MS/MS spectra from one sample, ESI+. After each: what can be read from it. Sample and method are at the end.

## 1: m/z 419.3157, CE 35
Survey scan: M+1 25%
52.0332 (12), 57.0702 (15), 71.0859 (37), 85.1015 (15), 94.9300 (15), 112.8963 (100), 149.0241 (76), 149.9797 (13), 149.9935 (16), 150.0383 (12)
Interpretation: Best ion formula, uncertain: C26H43O4+. This scan alone may not settle the call. Much of the strong signal is not assigned to this ion. Observed at 20.6 min.

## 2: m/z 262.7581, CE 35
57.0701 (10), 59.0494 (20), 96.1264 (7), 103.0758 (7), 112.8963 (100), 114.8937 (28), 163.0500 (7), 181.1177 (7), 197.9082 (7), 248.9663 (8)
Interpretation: Likely inorganic or metal-containing ion. This scan alone may not settle the call. The spectrum may be mixed. Observed at 20.6 min.

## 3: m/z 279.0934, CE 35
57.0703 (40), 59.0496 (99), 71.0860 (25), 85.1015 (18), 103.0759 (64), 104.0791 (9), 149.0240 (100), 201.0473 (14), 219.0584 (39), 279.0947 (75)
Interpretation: Best ion formula, uncertain: C18H16OP+. The spectrum may be mixed. Observed at 20.6 min.

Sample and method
Species: Vibrio cholerae
MS platform: Thermo Fusion Orbitrap
This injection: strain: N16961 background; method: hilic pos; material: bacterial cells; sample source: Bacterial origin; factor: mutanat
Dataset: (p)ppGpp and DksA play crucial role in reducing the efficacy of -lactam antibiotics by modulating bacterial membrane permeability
